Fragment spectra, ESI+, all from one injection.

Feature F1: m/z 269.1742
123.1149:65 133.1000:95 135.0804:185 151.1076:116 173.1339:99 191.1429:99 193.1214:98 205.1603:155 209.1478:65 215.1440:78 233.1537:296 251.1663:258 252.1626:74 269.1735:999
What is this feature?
Ion C15H25O4+, likely [M+H]+ of C15H24O4; structure open. Elutes at 2.4 min.

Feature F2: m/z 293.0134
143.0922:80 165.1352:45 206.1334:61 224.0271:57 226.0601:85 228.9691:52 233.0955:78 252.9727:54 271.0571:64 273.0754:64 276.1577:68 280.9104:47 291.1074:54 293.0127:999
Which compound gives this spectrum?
Composition C9H10N4NaO2S2+; not identified further. This ion alone may not settle the call. Elutes at 2.5 min.

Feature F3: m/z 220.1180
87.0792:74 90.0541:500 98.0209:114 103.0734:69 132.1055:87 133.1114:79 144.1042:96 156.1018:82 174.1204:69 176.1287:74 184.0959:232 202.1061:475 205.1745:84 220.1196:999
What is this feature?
Candidate ion formulas, none certain: C9H18NO5+, score 0.88. Top candidate: [M+H]+ of C9H17NO5. If C9H18NO5+: main product ions: 202.1061 C9H16NO4+, 184.0959 C9H14NO3+, 176.1287 C8H18NO3+, 156.1018 C8H14NO2+, 90.0541 C3H8NO2+. Precursor loses H2O to 202.1061, 2 H2O to 184.0959, CO2 to 176.1287, CH2O2 + H2O to 156.1018. Elutes at 0.9 min.

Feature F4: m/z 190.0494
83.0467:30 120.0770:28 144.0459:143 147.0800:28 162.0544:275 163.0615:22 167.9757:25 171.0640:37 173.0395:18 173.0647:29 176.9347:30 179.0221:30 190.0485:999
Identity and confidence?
Composition C10H8NO3+; not identified further. This scan alone may not settle the call. Elutes at 1.9 min.

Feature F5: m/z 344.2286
89.0585:450[C4H9O2+ (piece *CCOCCO)] 133.0847:274[C6H13O3+ (piece *CCOCCOCCO)] 177.1131:90 221.1366:94 283.1715:43 327.1422:43 327.2016:999[C14H31O8+ (loss of NH3)] 328.2053:173 344.2296:100[precursor]
What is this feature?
Likely heptaethylene glycol, OCCOCCOCCOCCOCCOCCOCCO (C14H30O8, [M+NH4]+). Class: Organooxygen compounds. This scan alone may not settle the call. Elutes at 2.3 min.
Structure candidates for C14H30O8 [M+NH4]+, most likely first: heptaethylene glycol, OCCOCCOCCOCCOCCOCCOCCO, p=0.89; not listed, p=0.11

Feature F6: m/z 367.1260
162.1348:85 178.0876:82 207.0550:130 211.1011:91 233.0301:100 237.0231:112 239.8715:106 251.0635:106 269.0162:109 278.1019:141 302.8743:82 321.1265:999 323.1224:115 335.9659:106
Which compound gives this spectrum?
Ion formula probably C20H19N2O5+. This scan alone may not settle the call. Elutes at 2.2 min.

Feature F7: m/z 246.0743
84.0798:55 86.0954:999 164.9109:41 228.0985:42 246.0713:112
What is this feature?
Ion formula probably C13H12NO4+. May be an in-source fragment. Elutes at 2.4 min.

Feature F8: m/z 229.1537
86.0750:65 86.0956:440[C5H12N+] 87.1005:104 116.0470:65 116.0696:999[C5H10NO2+] 117.0658:62[C4H9N2O2+] 118.9410:65 132.0973:83 140.9790:83 154.9122:81 161.0442:75 181.9478:156 186.9540:68 229.1549:999[precursor]
Which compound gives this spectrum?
Ion C11H21N2O3+, likely [M+H]+ of C11H20N2O3; structure open. Class: Carboxylic acids and derivatives. This scan alone may not settle the call. Elutes at 1.7 min.

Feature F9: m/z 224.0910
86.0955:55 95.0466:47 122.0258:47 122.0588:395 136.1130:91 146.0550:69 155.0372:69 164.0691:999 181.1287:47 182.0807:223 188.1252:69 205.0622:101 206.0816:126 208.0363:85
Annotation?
Composition C11H14NO4+; not identified further. This scan alone may not settle the call. Elutes at 2.4 min.

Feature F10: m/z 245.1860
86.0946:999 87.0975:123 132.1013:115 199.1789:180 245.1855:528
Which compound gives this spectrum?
Composition C12H25N2O3+; not identified further. This scan alone may not settle the call. Much of the strong signal is not assigned to this ion. Elutes at 2.4 min.

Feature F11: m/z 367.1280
129.1016:82 147.9787:104 192.9934:91 203.0910:139 208.0493:101 209.0491:101 233.0733:85 240.1545:101 251.0775:158[C12H13NO5+•] 277.0966:158[C17H13N2O2+ (loss of C3H6O3)] 321.1211:999[C19H17N2O3+ (loss of CH2O2)] 323.1319:104 327.0237:79 350.1970:79
What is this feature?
Ion formula probably C20H19N2O5+. Elutes at 2.2 min.

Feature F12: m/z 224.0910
80.0506:95 109.1005:43[C8H13+] 122.0572:130 141.9559:72 142.9581:45 146.0573:48 164.0712:999[C9H10NO2+ (loss of C2H4O2)] 165.0574:107 165.0705:98 182.0825:118 183.0828:47 184.0801:52 188.0634:47 206.0807:206[C11H12NO3+ (loss of H2O)]
What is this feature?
Ion formula probably C11H14NO4+. This scan alone may not settle the call. Elutes at 2.4 min.

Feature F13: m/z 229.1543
86.0942:293 97.0086:42 116.0698:999[C5H10NO2+] 117.0734:83 132.1007:108[C6H14NO2+ (loss of C5H7NO)] 154.9650:43 163.9369:64 175.9512:45 185.1630:64 204.9636:81 229.1528:646[precursor]
What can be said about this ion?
Ion C11H21N2O3+, likely [M+H]+ of C11H20N2O3; structure open. Class: Carboxylic acids and derivatives. This scan alone may not settle the call. Elutes at 1.7 min.
Structure candidates for C11H20N2O3 [M+H]+, most likely first: H-Ile-Pro-OH, CCC(C)C(N)C(=O)N1CCCC1C(=O)O, p=0.13; Leucylproline, CC(C)CC(N)C(=O)N1CCCC1C(=O)O, p=0.11; not listed, p=0.76

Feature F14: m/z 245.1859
86.0954:999[C5H12N+] 107.0482:51[C7H7O+] 132.1001:102 245.1842:422[precursor]
Best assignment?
Ion C12H25N2O3+, likely [M+H]+ of C12H24N2O3; structure open. Class: Carboxylic acids and derivatives. Elutes at 2.4 min.
Structure candidates for C12H24N2O3 [M+H]+, most likely first: Leucylleucine, CC(C)CC(N)C(=O)NC(CC(C)C)C(=O)O, p=0.29; H-Leu-Ile-OH, CCC(C)C(NC(=O)C(N)CC(C)C)C(=O)O, p=0.10; H-Ile-Leu-OH, CCC(C)C(N)C(=O)NC(CC(C)C)C(=O)O, p=0.04; not listed, p=0.57

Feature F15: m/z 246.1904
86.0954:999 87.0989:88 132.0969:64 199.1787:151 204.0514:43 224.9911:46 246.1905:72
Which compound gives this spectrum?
Ion formula probably C12H25N2O3+. What was isolated is the M+1 isotope of that ion. Elutes at 2.2 min.

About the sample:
Organism: Homo sapiens
Mass spectrometer: maXis
Study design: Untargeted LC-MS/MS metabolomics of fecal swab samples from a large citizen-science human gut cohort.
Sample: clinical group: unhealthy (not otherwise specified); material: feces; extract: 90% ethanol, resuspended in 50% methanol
Data set: AmericanGut3K dataset
